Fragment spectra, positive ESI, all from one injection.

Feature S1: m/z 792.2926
{69.0343=3|79.0549=3|81.0342=2|85.0291=8 <C4H5O2+>|91.0548=10 <C7H7+>|119.0495=22 <C8H7O+>|125.0600=7 <C7H9O2+>|142.0864=15 <C7H12NO2+>|147.0441=100 <C9H7O2+>|160.0970=10 <C7H14NO3+>|165.0550=3|291.0864=3|309.0969=5 <C15H17O7+>|468.1866=5 <C22H30NO10+>}
ID: Ion formula probably C34H50NO20+. Confidence 0.70. CE 27.5.

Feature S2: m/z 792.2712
{65.0394=2|70.0660=2|81.0342=2|84.0815=3|91.0549=11 <C7H7+>|112.0397=2|119.0495=22 <C8H7O+>|140.0708=4|147.0442=100 <C9H7O2+>|158.0814=3|165.0548=3|176.0920=6 <C7H14NO4+>|291.0868=3|309.0973=4 <C15H17O7+>}
ID: Ion formula probably C37H46NO18+. Confidence 0.81. CE 27.5.

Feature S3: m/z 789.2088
{61.0292=1|69.0344=2|85.0291=9 <C4H5O2+>|97.0291=3|127.0393=2|137.0235=3|145.0499=2|153.0183=3|165.0185=2|229.0499=4|257.0446=3|303.0501=100 <C15H11O7+>|304.0530=3|465.1035=14 <C21H21O12+>}
ID: C33H41O22+; most likely C33H40O22 as [M+H]+. No structure assigned. Class: Flavonoids. Confidence 0.99. CE 27.5.
Candidates for C33H40O22 [M+H]+, with the chance of each: O=c1c(OC2OC(CO)C(O)C(O)C2OC2OC(CO)C(O)C(O)C2O)c(-c2ccc(O)c(O)c2)oc2cc(OC3OC(CO)C(O)C(O)C3O)cc(O)c12: 0.07 | O=c1c(OC2OC(CO)C(O)C(O)C2O)c(-c2ccc(O)c(O)c2)oc2cc(OC3OC(CO)C(OC4OC(CO)C(O)C(O)C4O)C(O)C3O)cc(O)c12: 0.03 | Quercetin 3-sophorotrioside, O=c1c(OC2OC(CO)C(O)C(O)C2OC2OC(CO)C(O)C(O)C2OC2OC(CO)C(O)C(O)C2O)c(-c2ccc(O)c(O)c2)oc2cc(O)cc(O)c12: 0.03 | none of these: 0.87

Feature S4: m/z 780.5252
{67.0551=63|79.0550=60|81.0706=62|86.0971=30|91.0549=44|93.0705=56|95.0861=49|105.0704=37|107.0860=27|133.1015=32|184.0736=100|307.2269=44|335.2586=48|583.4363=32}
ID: Small ions: 133.1015 C10H13+, 107.0860 C8H11+, 105.0704 C8H9+, 95.0861 C7H11+, 93.0705 C7H9+, 91.0549 C7H7+, 86.0971 C5H12N+, 81.0706 C6H9+, 79.0550 C6H7+. No confident formula. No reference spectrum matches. CE 27.5.

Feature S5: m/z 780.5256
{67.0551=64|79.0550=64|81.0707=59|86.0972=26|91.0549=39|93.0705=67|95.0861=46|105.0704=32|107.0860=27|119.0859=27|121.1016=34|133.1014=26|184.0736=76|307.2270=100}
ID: Small ions: 133.1014 C10H13+, 121.1016 C9H13+, 119.0859 C9H11+, 107.0860 C8H11+, 105.0704 C8H9+, 95.0861 C7H11+, 93.0705 C7H9+, 91.0549 C7H7+, 86.0972 C5H12N+, 81.0707 C6H9+, 79.0550 C6H7+. No confident formula. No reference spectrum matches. CE 27.5.

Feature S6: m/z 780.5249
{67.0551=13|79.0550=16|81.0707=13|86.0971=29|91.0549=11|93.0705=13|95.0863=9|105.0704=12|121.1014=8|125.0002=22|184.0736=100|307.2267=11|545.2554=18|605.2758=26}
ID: Small ions: 121.1014 C9H13+, 105.0704 C8H9+, 95.0863 C7H11+, 93.0705 C7H9+, 91.0549 C7H7+, 86.0971 C5H12N+, 81.0707 C6H9+, 79.0550 C6H7+. No confident formula. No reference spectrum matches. CE 27.5.

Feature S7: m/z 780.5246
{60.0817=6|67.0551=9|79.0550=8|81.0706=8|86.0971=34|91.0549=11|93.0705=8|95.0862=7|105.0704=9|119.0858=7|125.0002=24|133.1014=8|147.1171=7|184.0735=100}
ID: Small ions: 147.1171 C11H15+, 133.1014 C10H13+, 119.0858 C9H11+, 105.0704 C8H9+, 95.0862 C7H11+, 93.0705 C7H9+, 91.0549 C7H7+, 86.0971 C5H12N+, 81.0706 C6H9+, 79.0550 C6H7+. No confident formula. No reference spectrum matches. CE 27.5.

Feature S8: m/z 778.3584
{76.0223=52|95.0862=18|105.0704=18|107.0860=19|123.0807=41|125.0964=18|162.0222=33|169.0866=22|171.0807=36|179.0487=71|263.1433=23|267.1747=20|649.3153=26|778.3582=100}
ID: Small ions: 169.0866 C9H13O3+, 125.0964 C8H13O+, 123.0807 C8H11O+, 107.0860 C8H11+, 105.0704 C8H9+, 95.0862 C7H11+. No confident formula. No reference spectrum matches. CE 27.5.

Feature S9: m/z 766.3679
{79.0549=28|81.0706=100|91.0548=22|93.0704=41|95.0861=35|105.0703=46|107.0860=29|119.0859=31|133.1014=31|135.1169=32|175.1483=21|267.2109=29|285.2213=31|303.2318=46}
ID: Small ions: 135.1169 C10H15+, 133.1014 C10H13+, 119.0859 C9H11+, 107.0860 C8H11+, 105.0703 C8H9+, 95.0861 C7H11+, 93.0704 C7H9+, 91.0548 C7H7+, 81.0706 C6H9+, 79.0549 C6H7+. No confident formula. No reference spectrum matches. CE 27.5.

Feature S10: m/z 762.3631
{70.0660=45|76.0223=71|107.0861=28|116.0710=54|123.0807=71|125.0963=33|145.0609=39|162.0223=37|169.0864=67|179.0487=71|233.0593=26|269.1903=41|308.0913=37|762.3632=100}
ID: Small ions: 145.0609 C5H9N2O3+, 125.0963 C8H13O+, 123.0807 C8H11O+, 116.0710 C5H10NO2+, 107.0861 C8H11+. No confident formula. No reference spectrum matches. CE 27.5.

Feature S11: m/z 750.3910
{67.0551=39 <C5H7+>|81.0706=100 <C6H9+>|85.0291=38 <C4H5O2+>|93.0705=64 <C7H9+>|95.0861=52 <C7H11+>|105.0703=64 <C8H9+>|107.0860=56 <C8H11+>|119.0859=54 <C9H11+>|121.1015=39 <C9H13+>|133.1014=42 <C10H13+>|135.1170=35 <C10H15+>|145.1013=41 <C11H13+>|159.1169=39 <C12H15+>|269.2265=55 <C20H29+>}
ID: Ion formula probably C35H60NO16+. Confidence 0.63. CE 27.5.

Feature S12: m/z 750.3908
{67.0551=35 <C5H7+>|81.0706=100 <C6H9+>|93.0705=67 <C7H9+>|95.0861=66 <C7H11+>|105.0704=59 <C8H9+>|107.0860=58 <C8H11+>|109.1016=49 <C8H13+>|119.0859=69 <C9H11+>|121.1016=39 <C9H13+>|133.1014=37 <C10H13+>|145.1014=35 <C11H13+>|147.1169=34 <C11H15+>|159.1172=38 <C12H15+>|269.2265=57 <C20H29+>}
ID: Ion formula probably C35H60NO16+. Confidence 0.63. CE 27.5.

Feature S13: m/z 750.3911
{81.0706=77 <C6H9+>|93.0705=59 <C7H9+>|95.0861=62 <C7H11+>|105.0703=57 <C8H9+>|107.0860=59 <C8H11+>|109.1016=51 <C8H13+>|119.0859=71 <C9H11+>|121.1015=50 <C9H13+>|159.1169=57 <C12H15+>|187.1484=60 <C14H19+>|189.1638=59 <C14H21+>|229.1952=57 <C17H25+>|257.2265=100 <C19H29+>|285.2213=95 <C20H29O+>}
ID: Ion formula probably C35H60NO16+. Confidence 0.63. CE 27.5.

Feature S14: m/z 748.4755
{57.0708=12 <C4H9+>|67.0551=9 <C5H7+>|81.0706=27 <C6H9+>|95.0861=12 <C7H11+>|109.0652=11 <C7H9O+>|111.0445=15 <C6H7O2+>|137.0598=100 <C8H9O2+>|184.0736=11 <C5H15NO4P+>|203.1796=8 <C15H23+>|277.1800=55 <C17H25O3+>|313.2737=18 <C19H37O3+>|351.2171=11 <C20H31O5+>|589.4464=84 <C36H61O6+ (C2H10NO5P lost)>|607.4565=16}
ID: Ion formula probably C38H71NO11P+. Confidence 0.52. CE 27.5.

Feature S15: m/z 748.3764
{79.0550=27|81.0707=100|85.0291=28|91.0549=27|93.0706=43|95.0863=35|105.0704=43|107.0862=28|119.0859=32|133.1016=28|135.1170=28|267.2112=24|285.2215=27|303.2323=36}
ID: Small ions: 135.1170 C10H15+, 133.1016 C10H13+, 119.0859 C9H11+, 107.0862 C8H11+, 105.0704 C8H9+, 95.0863 C7H11+, 93.0706 C7H9+, 91.0549 C7H7+, 85.0291 C4H5O2+, 81.0707 C6H9+, 79.0550 C6H7+. Ranked ion formulas (unconfirmed): C35H58NO16+ 0.49. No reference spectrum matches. CE 27.5.

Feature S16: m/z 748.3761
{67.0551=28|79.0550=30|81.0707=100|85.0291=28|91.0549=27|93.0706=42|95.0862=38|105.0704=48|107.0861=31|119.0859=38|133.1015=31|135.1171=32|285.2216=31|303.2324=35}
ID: Ranked ion formulas (unconfirmed): C35H58NO16+ 0.75. If C35H58NO16+: peaks explained: 303.2324 C20H31O2+, 285.2216 C20H29O+, 135.1171 C10H15+, 133.1015 C10H13+, 119.0859 C9H11+, 107.0861 C8H11+, 105.0704 C8H9+, 95.0862 C7H11+, 93.0706 C7H9+, 91.0549 C7H7+, 85.0291 C4H5O2+, 81.0707 C6H9+, 79.0550 C6H7+, 67.0551 C5H7+. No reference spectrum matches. CE 27.5.

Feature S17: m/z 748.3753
{67.0551=36 <C5H7+>|69.0707=39 <C5H9+>|81.0706=100 <C6H9+>|85.0291=36 <C4H5O2+>|89.0604=75 <C4H9O2+>|93.0705=94 <C7H9+>|95.0861=83 <C7H11+>|107.0860=79 <C8H11+>|109.1016=50 <C8H13+>|121.1015=88 <C9H13+>|133.0862=47 <C6H13O3+>|135.1170=37 <C10H15+>|149.1327=88 <C11H17+>|303.2320=65 <C20H31O2+>}
ID: Ion formula probably C35H58NO16+. Confidence 0.61. CE 27.5.

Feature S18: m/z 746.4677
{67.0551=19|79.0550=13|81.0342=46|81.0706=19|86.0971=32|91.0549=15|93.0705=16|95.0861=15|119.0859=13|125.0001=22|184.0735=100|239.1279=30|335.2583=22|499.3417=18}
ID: Small ions: 119.0859 C9H11+, 95.0861 C7H11+, 93.0705 C7H9+, 91.0549 C7H7+, 86.0971 C5H12N+, 81.0706 C6H9+, 81.0342 C5H5O+, 79.0550 C6H7+. Ranked ion formulas (unconfirmed): C42H70NO6P2+ 0.15. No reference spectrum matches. CE 27.5.

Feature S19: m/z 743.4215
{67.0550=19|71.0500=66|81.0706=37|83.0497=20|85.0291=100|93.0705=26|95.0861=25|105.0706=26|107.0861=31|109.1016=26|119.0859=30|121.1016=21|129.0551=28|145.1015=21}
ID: Small ions: 145.1015 C11H13+, 129.0551 C6H9O3+, 121.1016 C9H13+, 119.0859 C9H11+, 109.1016 C8H13+, 107.0861 C8H11+, 105.0706 C8H9+, 95.0861 C7H11+, 93.0705 C7H9+, 85.0291 C4H5O2+, 83.0497 C5H7O+, 81.0706 C6H9+. No confident formula. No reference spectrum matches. CE 27.5.

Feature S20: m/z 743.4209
{71.0500=54 <C4H7O+>|81.0706=34 <C6H9+>|83.0498=24 <C5H7O+>|85.0291=100 <C4H5O2+>|93.0704=25 <C7H9+>|95.0861=25 <C7H11+>|105.0705=18 <C8H9+>|107.0861=29 <C8H11+>|109.1015=20 <C8H13+>|111.0443=19 <C6H7O2+>|119.0860=23 <C9H11+>|121.1017=14 <C9H13+>|129.0548=23 <C6H9O3+>|133.1016=14 <C10H13+>}
ID: C38H63O14+; most likely C38H62O14 as [M+H]+. No structure assigned. Confidence 0.79. CE 27.5.

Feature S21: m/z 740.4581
{67.0551=40 <C5H7+>|79.0550=35 <C6H7+>|81.0706=41 <C6H9+>|93.0705=43 <C7H9+>|95.0861=47 <C7H11+>|107.0860=31 <C8H11+>|121.1015=18 <C9H13+>|135.1170=40 <C10H15+>|145.1013=24 <C11H13+>|163.1119=42 <C11H15O+>|227.1279=53 <C12H19O4+>|283.1541=47 <C15H23O5+>|335.2581=100 <C21H35O3+>|543.3685=70 <C33H51O6+ (C6H15NO6 lost)>}
ID: Ion formula probably C39H66NO12+. Confidence 0.64. CE 27.5.

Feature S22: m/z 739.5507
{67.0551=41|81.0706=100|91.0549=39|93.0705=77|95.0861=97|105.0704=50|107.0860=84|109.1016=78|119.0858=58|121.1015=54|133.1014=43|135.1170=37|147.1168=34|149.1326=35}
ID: Ranked ion formulas (unconfirmed): C46H75O7+ 0.75. Top candidate: [M+H]+ of C46H74O7. If C46H75O7+: fragment formulas: 149.1326 C11H17+, 147.1168 C11H15+, 135.1170 C10H15+, 133.1014 C10H13+, 121.1015 C9H13+, 119.0858 C9H11+, 109.1016 C8H13+, 107.0860 C8H11+, 105.0704 C8H9+, 95.0861 C7H11+, 93.0705 C7H9+, 91.0549 C7H7+, 81.0706 C6H9+, 67.0551 C5H7+. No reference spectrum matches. CE 27.5.

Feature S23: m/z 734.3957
{67.0551=38 <C5H7+>|79.0550=30 <C6H7+>|81.0706=100 <C6H9+>|85.0292=31 <C4H5O2+>|93.0705=60 <C7H9+>|95.0862=70 <C7H11+>|105.0704=59 <C8H9+>|107.0860=76 <C8H11+>|109.1016=57 <C8H13+>|119.0859=55 <C9H11+>|121.1015=56 <C9H13+>|149.1327=34 <C11H17+>|163.1483=29 <C12H19+>|271.2424=48 <C20H31+>}
ID: [M+NH4]+ of C35H56O15; a weak lead is Lyciumoside IX, C=CC(C)(CCC=C(C)CCC=C(C)CCC=C(C)COC1OC(CO)C(O)C(O)C1O)OC1OC(COC(=O)CC(=O)O)C(O)C(O)C1O or something close to it. Confidence 0.51. CE 27.5.
Candidates for C35H56O15 [M+NH4]+, with the chance of each: Lyciumoside IX, C=CC(C)(CCC=C(C)CCC=C(C)CCC=C(C)COC1OC(CO)C(O)C(O)C1O)OC1OC(COC(=O)CC(=O)O)C(O)C(O)C1O: 0.11 | none of these: 0.89

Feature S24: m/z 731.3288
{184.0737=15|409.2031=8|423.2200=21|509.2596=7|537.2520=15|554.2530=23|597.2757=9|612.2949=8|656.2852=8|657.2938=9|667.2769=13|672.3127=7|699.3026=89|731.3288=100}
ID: Neutral losses: CH4O to 699.3026. Ranked ion formulas (unconfirmed): C39H47N4O10+ 0.10. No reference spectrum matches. CE 27.5.

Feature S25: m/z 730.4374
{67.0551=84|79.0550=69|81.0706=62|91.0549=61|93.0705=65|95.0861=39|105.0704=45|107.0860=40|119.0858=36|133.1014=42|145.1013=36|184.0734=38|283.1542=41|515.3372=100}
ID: Small ions: 145.1013 C11H13+, 133.1014 C10H13+, 119.0858 C9H11+, 107.0860 C8H11+, 105.0704 C8H9+, 95.0861 C7H11+, 93.0705 C7H9+, 91.0549 C7H7+, 81.0706 C6H9+, 79.0550 C6H7+. No confident formula. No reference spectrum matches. CE 27.5.

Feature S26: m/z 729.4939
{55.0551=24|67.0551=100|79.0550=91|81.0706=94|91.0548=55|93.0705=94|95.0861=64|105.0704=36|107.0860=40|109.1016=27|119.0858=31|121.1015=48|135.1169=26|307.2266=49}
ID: Small ions: 135.1169 C10H15+, 121.1015 C9H13+, 119.0858 C9H11+, 109.1016 C8H13+, 107.0860 C8H11+, 105.0704 C8H9+, 95.0861 C7H11+, 93.0705 C7H9+, 91.0548 C7H7+, 81.0706 C6H9+, 79.0550 C6H7+. No confident formula. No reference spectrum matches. CE 27.5.

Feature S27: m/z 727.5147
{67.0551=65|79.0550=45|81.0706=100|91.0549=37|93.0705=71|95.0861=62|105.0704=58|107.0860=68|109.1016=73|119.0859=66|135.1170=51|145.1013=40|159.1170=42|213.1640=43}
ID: Ranked ion formulas (unconfirmed): C44H71O8+ 0.74. Top candidate: [M+H]+ of C44H70O8. If C44H71O8+: peaks explained: 213.1640 C16H21+, 159.1170 C12H15+, 145.1013 C11H13+, 135.1170 C10H15+, 119.0859 C9H11+, 109.1016 C8H13+, 107.0860 C8H11+, 105.0704 C8H9+, 95.0861 C7H11+, 93.0705 C7H9+, 91.0549 C7H7+, 81.0706 C6H9+, 79.0550 C6H7+, 67.0551 C5H7+. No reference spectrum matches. CE 27.5.

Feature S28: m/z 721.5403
{67.0551=41 <C5H7+>|81.0706=100 <C6H9+>|85.0291=45 <C4H5O2+>|93.0705=80 <C7H9+>|95.0861=94 <C7H11+>|105.0704=56 <C8H9+>|107.0860=96 <C8H11+>|109.1017=82 <C8H13+>|119.0859=56 <C9H11+>|121.1015=54 <C9H13+>|135.1170=41 <C10H15+>|145.1013=37 <C11H13+>|147.1171=37 <C11H15+>|541.4773=51 <C40H61+ (C6H12O6 lost)>}
ID: C46H73O6+; most likely C46H72O6 as [M+H]+. No structure assigned. Confidence 0.76. CE 27.5.

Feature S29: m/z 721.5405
{67.0551=42 <C5H7+>|81.0706=94 <C6H9+>|85.0292=45 <C4H5O2+>|93.0705=76 <C7H9+>|95.0862=100 <C7H11+>|105.0704=58 <C8H9+>|107.0861=80 <C8H11+>|109.1017=72 <C8H13+>|119.0859=58 <C9H11+>|121.1016=52 <C9H13+>|133.1015=41 <C10H13+>|147.1171=36 <C11H15+>|159.1171=38 <C12H15+>|541.4780=45 <C40H61+ (C6H12O6 lost)>}
ID: C46H73O6+; most likely C46H72O6 as [M+H]+. No structure assigned. Confidence 0.76. CE 27.5.

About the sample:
Organism listed for the study: Lycium chinense
Acquired on: Q Exactive
Title: Reference metabolome of Lycium chinense, several tissues, redundant spectra removed
